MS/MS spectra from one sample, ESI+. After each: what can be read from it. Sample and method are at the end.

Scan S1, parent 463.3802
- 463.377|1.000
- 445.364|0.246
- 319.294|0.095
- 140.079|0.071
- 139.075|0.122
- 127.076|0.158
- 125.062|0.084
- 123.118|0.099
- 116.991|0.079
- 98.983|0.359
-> Fragments with one fitting formula: 127.076 C7H11O2+. Eluted at 508 s.

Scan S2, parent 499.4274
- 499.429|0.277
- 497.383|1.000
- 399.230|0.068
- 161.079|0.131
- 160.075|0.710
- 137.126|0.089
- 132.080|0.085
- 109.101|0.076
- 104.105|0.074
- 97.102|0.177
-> The ion is C32H55N2O2+. A better scan would help confirm this. Eluted at 516 s.

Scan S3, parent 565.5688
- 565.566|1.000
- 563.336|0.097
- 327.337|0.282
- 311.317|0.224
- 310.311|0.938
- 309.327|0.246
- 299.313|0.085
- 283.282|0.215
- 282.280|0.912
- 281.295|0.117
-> [M+H]+ of C36H72N2O2; probably N-[2-(hexadecanoylamino)ethyl]octadecanamide, CCCCCCCCCCCCCCCCCC(=O)NCCNC(=O)CCCCCCCCCCCCCCC or a near isomer. Confidence 0.70. Eluted at 530 s.
Candidates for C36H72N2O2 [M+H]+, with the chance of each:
- 70% N-[2-(hexadecanoylamino)ethyl]octadecanamide, CCCCCCCCCCCCCCCCCC(=O)NCCNC(=O)CCCCCCCCCCCCCCC
- 30% other
Annotated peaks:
- 281.295 C18H37N2+
- 282.280 C18H36NO+
- 309.327 C20H41N2+
- 310.311 C20H40NO+
- 327.337 C20H43N2O+
- 565.566 precursor

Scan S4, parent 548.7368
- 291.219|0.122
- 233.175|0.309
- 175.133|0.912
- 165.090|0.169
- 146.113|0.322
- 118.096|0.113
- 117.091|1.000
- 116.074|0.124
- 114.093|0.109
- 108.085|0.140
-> Fragments with one fitting formula: 117.091 C6H13O2+. Eluted at 528 s.

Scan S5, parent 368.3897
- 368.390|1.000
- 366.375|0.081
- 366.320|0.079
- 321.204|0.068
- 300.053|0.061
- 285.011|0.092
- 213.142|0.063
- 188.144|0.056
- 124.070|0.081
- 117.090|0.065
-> Tentative composition C24H50NO+. A better scan would help confirm this. Eluted at 530 s.

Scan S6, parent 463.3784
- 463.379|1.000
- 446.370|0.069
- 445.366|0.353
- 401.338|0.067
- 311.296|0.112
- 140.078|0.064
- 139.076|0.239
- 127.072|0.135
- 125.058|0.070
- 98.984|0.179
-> Tentative composition C29H51O4+. Eluted at 509 s.

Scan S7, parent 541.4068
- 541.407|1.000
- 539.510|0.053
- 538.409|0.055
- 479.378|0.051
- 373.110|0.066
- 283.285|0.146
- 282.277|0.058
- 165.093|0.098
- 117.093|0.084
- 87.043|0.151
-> No annotation. Eluted at 514 s.

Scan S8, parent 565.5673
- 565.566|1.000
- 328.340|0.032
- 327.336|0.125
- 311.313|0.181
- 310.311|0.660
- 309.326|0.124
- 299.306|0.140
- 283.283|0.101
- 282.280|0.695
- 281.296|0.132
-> [M+H]+ of C36H72N2O2; probably N-[2-(hexadecanoylamino)ethyl]octadecanamide, CCCCCCCCCCCCCCCCCC(=O)NCCNC(=O)CCCCCCCCCCCCCCC or a near isomer. Class: Fatty Acyls. Confidence 0.73. Eluted at 533 s.
Candidates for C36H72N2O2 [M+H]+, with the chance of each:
- 73% N-[2-(hexadecanoylamino)ethyl]octadecanamide, CCCCCCCCCCCCCCCCCC(=O)NCCNC(=O)CCCCCCCCCCCCCCC
- 27% other
Annotated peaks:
- 281.296 C18H37N2+
- 282.280 C18H36NO+
- 299.306 C18H39N2O+
- 309.326 C20H41N2+
- 310.311 C20H40NO+
- 565.566 precursor

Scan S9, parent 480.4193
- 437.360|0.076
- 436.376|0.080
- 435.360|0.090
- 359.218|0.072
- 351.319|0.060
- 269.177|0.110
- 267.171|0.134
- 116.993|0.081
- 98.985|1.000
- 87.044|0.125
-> Tentative composition C26H59NO4P+. A better scan would help confirm this. Confidence 0.52. Eluted at 528 s.
Candidates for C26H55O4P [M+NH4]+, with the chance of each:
- 16% didodecyl ethyl phosphate, CCCCCCCCCCCCOP(=O)(OCC)OCCCCCCCCCCCC
- 84% other
Annotated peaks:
- 98.985 H4O4P+
- 435.360 C24H52O4P+

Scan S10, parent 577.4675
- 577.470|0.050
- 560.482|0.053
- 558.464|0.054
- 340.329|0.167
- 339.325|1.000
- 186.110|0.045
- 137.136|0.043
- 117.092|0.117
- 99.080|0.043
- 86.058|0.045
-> Tentative composition C32H65O8+. Confidence 0.61. Eluted at 517 s.
Candidates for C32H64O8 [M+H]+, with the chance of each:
- 21% CCCCCCCCCCCCCCCCCC(=O)OCCCCOCCOCCOCCOCCOCCO
- 79% other
Annotated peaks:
- 99.080 C6H11O+
- 339.325 C22H43O2+
- 577.470 precursor

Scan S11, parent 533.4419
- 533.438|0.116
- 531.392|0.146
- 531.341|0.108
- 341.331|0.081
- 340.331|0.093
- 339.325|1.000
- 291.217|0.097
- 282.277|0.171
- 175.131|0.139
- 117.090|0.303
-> C30H61O7+; most likely C30H60O7 as [M+H]+. No structure assigned. A better scan would help confirm this. Confidence 0.87. Eluted at 519 s.
Candidates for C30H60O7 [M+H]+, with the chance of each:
- 12% CCCCCCCCCCCCCCCCCCCC(=O)OCCOCCOCCOCCOCCO (in silico)
- 88% other
Annotated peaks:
- 291.217 C15H31O5+
- 339.325 C22H43O2+
- 533.438 precursor

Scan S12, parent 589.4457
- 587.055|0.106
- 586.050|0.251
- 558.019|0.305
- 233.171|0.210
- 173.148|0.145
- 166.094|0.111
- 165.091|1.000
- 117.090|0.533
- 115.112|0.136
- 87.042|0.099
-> C36H61O6+; most likely C36H60O6 as [M+H]+. No structure assigned. Class: Prenol lipids. Confidence 0.79. Eluted at 515 s.
Annotated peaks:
- 115.112 C7H15O+
- 117.090 C6H13O2+
- 165.091 C10H13O2+

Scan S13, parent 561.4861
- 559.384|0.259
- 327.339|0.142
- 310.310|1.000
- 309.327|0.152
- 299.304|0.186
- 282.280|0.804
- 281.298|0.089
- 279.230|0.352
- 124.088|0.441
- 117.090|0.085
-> Tentative composition C36H65O4+. A better scan would help confirm this. Eluted at 532 s.

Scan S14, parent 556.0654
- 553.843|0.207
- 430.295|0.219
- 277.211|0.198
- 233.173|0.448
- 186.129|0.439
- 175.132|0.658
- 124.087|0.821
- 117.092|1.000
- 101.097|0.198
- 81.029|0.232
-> Fragments with one fitting formula: 124.087 C6H10N3+. Eluted at 529 s.

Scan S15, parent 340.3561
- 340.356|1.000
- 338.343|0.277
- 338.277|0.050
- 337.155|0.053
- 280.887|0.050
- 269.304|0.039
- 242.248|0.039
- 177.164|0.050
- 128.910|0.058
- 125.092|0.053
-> Tentative composition C22H46NO+. A better scan would help confirm this. Eluted at 533 s.

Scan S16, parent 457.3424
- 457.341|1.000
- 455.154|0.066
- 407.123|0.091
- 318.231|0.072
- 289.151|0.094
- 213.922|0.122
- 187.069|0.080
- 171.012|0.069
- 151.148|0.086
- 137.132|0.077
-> Tentative composition C28H45N2O3+. A better scan would help confirm this. Eluted at 526 s.

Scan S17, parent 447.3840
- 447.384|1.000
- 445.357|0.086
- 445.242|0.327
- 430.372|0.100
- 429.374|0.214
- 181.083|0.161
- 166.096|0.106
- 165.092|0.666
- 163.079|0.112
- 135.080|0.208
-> Tentative composition C29H51O3+. Eluted at 529 s.

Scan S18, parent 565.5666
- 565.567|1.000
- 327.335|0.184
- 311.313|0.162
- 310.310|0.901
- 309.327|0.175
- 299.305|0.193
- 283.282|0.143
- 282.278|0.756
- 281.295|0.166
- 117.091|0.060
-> [M+H]+ of C36H72N2O2; probably N-[2-(hexadecanoylamino)ethyl]octadecanamide, CCCCCCCCCCCCCCCCCC(=O)NCCNC(=O)CCCCCCCCCCCCCCC or a near isomer. Class: Fatty Acyls. A better scan would help confirm this. Confidence 0.74. Eluted at 531 s.
Candidates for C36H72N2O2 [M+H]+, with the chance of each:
- 74% N-[2-(hexadecanoylamino)ethyl]octadecanamide, CCCCCCCCCCCCCCCCCC(=O)NCCNC(=O)CCCCCCCCCCCCCCC
- 26% other
Annotated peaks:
- 117.091 C6H13O2+
- 281.295 C18H37N2+
- 299.305 C18H39N2O+
- 309.327 C20H41N2+
- 310.310 C20H40NO+
- 565.567 precursor

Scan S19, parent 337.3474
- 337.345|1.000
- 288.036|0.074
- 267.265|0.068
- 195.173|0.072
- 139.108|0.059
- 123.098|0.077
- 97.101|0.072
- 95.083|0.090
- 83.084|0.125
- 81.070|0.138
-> Tentative composition C23H45O+. A better scan would help confirm this. Eluted at 520 s.

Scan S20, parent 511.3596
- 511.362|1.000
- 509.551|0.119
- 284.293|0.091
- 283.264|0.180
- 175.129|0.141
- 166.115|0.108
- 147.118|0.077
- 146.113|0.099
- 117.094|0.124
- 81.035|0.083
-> Tentative composition C27H52NaO7+. Another ion of the same compound would help confirm this. Eluted at 514 s.

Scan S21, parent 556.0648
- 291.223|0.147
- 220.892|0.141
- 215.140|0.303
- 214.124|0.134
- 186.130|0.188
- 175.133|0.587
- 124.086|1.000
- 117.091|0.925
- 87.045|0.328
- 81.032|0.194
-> Fragments with one fitting formula: 124.086 C6H10N3+, 117.091 C6H13O2+, 87.045 C4H7O2+. Eluted at 527 s.

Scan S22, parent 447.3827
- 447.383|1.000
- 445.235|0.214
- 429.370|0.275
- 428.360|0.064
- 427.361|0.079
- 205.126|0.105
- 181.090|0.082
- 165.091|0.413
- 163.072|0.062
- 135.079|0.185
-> Tentative composition C29H51O3+. Eluted at 528 s.

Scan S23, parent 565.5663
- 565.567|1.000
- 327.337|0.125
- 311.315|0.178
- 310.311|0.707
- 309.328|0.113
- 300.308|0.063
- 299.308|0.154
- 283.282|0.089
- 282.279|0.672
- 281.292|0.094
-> [M+H]+ of C36H72N2O2; probably N-[2-(hexadecanoylamino)ethyl]octadecanamide, CCCCCCCCCCCCCCCCCC(=O)NCCNC(=O)CCCCCCCCCCCCCCC or a near isomer. Class: Fatty Acyls. A better scan would help confirm this. Confidence 0.74. Eluted at 532 s.
Candidates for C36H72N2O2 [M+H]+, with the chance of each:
- 74% N-[2-(hexadecanoylamino)ethyl]octadecanamide, CCCCCCCCCCCCCCCCCC(=O)NCCNC(=O)CCCCCCCCCCCCCCC
- 26% other
Annotated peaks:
- 282.279 C18H36NO+
- 310.311 C20H40NO+
- 327.337 C20H43N2O+
- 565.567 precursor

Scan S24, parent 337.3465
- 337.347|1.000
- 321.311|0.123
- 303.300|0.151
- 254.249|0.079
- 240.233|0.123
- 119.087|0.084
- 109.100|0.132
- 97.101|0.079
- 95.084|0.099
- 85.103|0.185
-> Tentative composition C23H45O+. A better scan would help confirm this. Eluted at 517 s.

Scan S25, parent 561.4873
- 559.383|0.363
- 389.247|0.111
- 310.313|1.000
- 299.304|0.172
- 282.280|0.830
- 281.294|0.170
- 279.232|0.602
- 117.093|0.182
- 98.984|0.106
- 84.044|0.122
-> Tentative composition C36H65O4+. Much of the strong signal is not assigned to this ion. Eluted at 531 s.

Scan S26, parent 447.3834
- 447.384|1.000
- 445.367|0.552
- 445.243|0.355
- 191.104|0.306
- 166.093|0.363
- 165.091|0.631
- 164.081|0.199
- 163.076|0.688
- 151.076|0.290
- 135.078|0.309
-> C29H51O3+; most likely C29H50O3 as [M+H]+. No structure assigned. Eluted at 532 s.

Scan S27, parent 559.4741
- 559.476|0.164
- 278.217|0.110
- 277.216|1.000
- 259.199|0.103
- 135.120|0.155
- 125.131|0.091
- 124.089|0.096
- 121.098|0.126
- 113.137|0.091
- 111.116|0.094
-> Tentative composition C36H63O4+. A better scan would help confirm this. Confidence 0.84. Eluted at 523 s.
Annotated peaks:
- 277.216 C18H29O2+
- 559.476 precursor

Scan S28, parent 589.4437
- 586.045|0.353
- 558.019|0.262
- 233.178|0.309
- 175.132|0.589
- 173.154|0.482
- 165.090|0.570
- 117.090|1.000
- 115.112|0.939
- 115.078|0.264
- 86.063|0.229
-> Tentative composition C36H61O6+. A better scan would help confirm this. Eluted at 517 s.

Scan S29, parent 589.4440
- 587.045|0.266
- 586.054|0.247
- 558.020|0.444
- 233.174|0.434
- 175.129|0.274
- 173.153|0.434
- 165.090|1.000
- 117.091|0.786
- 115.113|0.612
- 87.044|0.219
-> Tentative composition C36H61O6+. A better scan would help confirm this. Eluted at 516 s.

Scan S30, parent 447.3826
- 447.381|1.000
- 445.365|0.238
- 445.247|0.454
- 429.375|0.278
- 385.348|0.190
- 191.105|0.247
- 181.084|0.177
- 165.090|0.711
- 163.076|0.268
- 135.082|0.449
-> Tentative composition C29H51O3+. Eluted at 532 s.

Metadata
Organism: Homo sapiens
Mass spectrometer: maXis
Study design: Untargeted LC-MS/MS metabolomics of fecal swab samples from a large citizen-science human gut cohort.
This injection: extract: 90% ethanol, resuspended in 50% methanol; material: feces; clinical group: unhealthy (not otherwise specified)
Study: AmericanGut3K dataset
Tags: Fecal
MassIVE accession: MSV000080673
